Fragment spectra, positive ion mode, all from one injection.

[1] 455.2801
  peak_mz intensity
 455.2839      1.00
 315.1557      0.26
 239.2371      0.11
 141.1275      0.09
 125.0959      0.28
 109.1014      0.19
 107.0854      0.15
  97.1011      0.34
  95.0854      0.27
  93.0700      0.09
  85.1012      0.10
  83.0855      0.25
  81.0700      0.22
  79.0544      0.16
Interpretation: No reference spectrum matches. Formula candidates: C28H39O5+, score 0.67. Assuming C28H39O5+: fragment formulas: 239.2371 C16H31O+, 141.1275 C9H17O+, 109.1014 C8H13+, 107.0854 C8H11+, 97.1011 C7H13+, 95.0854 C7H11+, 93.0700 C7H9+, 85.1012 C6H13+, 83.0855 C6H11+, 81.0700 C6H9+, 79.0544 C6H7+. Elutes at 465 s.

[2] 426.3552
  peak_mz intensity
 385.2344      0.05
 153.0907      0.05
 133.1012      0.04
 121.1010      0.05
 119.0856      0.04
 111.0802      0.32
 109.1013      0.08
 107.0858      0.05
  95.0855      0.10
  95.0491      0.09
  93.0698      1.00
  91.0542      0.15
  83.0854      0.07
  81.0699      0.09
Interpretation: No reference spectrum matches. Formula: undetermined. Low-mass fragments fit 109.1013 C8H13+, 95.0855 C7H11+, 95.0491 C6H7O+, 93.0698 C7H9+, 91.0542 C7H7+, 83.0854 C6H11+, 81.0699 C6H9+. Elutes at 471 s.

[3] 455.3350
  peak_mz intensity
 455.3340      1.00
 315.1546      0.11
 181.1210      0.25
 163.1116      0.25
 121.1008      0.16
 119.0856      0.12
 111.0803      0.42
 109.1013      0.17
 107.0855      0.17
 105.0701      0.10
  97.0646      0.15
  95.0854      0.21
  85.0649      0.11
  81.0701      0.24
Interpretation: Likely formula C24H48O6 ([M+Na]+, ion C24H48NaO6+). Another ion of the same compound would help confirm this. Elutes at 457 s.
Annotated peaks: 455.3340 = C24H48NaO6+ (precursor) | 163.1116 = C11H15O+ | 119.0856 = C9H11+ | 111.0803 = C7H11O+ | 109.1013 = C8H13+ | 107.0855 = C8H11+ | 105.0701 = C8H9+ | 97.0646 = C6H9O+ | 95.0854 = C7H11+ | 85.0649 = C5H9O+ | 81.0701 = C6H9+

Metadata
Source given for the study: Homo sapiens
MS platform: Q Exactive
Setting: house
Material: surface swab
Extract: ethanol
Study: Homechem LCMS data
Keywords: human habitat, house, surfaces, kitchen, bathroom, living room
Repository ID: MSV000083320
